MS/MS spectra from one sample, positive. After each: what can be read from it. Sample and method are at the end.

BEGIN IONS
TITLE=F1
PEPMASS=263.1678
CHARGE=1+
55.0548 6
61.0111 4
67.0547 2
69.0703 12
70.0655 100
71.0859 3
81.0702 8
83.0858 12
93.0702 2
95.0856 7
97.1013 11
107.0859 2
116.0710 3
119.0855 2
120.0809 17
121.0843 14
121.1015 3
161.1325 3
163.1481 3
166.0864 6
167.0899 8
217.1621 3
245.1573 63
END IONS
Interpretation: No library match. No formula scored well. Mass differences fit H2O to 245.1573. Small ions: 97.1013 C7H13+, 83.0858 C6H11+, 69.0703 C5H9+, 55.0548 C4H7+. RT = 265 s

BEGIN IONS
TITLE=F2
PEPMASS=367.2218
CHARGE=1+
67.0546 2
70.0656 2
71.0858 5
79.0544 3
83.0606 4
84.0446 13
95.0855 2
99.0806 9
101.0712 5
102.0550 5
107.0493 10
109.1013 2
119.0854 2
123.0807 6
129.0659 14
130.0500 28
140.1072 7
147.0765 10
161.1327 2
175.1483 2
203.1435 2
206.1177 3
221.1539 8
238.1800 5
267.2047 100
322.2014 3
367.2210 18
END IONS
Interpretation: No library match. No formula scored well. Small ions: 147.0765 C5H11N2O3+, 140.1072 C8H14NO+, 130.0500 C5H8NO3+, 129.0659 C5H9N2O2+, 123.0807 C8H11O+, 107.0493 C7H7O+, 99.0806 C6H11O+, 84.0446 C4H6NO+. RT = 265 s

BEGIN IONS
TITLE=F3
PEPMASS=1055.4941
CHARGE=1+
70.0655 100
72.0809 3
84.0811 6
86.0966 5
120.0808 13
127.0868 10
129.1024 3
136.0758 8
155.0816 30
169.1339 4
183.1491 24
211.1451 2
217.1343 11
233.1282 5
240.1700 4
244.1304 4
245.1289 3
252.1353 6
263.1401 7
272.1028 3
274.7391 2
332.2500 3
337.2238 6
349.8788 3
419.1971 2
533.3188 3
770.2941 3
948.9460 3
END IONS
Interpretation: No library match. No formula scored well. Small ions: 155.0816 C7H11N2O2+, 136.0758 C8H10NO+, 127.0868 C6H11N2O+, 120.0808 C8H10N+, 84.0811 C5H10N+, 70.0655 C4H8N+. Often a marker: 70.0655 (proline immonium); isomers are possible. RT = 258 s

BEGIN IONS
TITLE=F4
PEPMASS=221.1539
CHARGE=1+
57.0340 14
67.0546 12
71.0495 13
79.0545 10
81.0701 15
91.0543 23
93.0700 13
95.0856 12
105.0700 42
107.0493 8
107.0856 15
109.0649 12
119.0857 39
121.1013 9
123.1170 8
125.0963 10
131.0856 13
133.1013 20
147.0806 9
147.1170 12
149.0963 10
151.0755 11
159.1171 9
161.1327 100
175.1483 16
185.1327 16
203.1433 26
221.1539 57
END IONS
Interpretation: Main product ions: 161.1327 C12H17+, 119.0857 C9H11+, 105.0700 C8H9+. A weak lead: FA 14:3;O, C14H22O3, [M+H-H2O]+. RT = 257 s

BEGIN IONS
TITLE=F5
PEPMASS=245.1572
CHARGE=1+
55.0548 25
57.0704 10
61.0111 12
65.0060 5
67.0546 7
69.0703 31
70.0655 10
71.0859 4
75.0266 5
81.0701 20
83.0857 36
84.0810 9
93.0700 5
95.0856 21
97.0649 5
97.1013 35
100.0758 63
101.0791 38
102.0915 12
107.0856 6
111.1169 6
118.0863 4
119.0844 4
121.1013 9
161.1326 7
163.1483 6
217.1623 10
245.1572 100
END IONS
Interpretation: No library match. No formula scored well. Mass differences fit CO to 217.1623. Small ions: 102.0915 C5H12NO+, 97.1013 C7H13+, 95.0856 C7H11+, 83.0857 C6H11+, 81.0701 C6H9+, 69.0703 C5H9+, 57.0704 C4H9+, 55.0548 C4H7+. RT = 264 s

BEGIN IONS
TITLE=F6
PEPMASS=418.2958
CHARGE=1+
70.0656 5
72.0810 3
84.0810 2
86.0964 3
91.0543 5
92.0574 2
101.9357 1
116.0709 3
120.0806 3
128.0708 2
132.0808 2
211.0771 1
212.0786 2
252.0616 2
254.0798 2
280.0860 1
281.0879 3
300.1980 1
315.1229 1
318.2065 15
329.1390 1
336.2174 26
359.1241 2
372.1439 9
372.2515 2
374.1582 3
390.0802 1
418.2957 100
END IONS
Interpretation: Fragments: 336.2174 C19H30NO4+, 318.2065 C19H28NO3+, 91.0543 C7H7+. Tentative composition C25H40NO4+. RT = 262 s

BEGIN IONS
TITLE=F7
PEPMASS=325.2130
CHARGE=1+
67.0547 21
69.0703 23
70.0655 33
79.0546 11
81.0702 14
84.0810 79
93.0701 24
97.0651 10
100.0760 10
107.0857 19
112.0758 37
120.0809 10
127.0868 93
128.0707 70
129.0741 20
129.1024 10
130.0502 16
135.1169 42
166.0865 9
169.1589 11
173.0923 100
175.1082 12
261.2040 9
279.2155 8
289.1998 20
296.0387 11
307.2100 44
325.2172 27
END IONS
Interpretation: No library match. Formula candidates: C17H29N2O4+ (83% of fragment height). Under C17H29N2O4+: peaks explained: 173.0923 C7H13N2O3+, 127.0868 C6H11N2O+. RT = 261 s

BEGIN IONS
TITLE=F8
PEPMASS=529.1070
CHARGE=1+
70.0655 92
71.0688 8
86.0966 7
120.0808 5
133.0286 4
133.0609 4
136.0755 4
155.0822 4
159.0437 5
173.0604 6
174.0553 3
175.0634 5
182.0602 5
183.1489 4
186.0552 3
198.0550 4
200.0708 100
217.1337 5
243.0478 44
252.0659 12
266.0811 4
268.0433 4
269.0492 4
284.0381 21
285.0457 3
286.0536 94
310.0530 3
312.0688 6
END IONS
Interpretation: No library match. Formula candidates: C28H21N2O7S+ (96% of fragment height). Small ions: 86.0966 C5H12N+, 70.0655 C4H8N+. Often a marker: 70.0655 (proline immonium); isomers are possible. RT = 257 s

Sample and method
Organism listed for the study: Bacteria
Mass spectrometer: Q Exactive
Sample: strain: JB182
Title: Cheese culture extracts 20190516
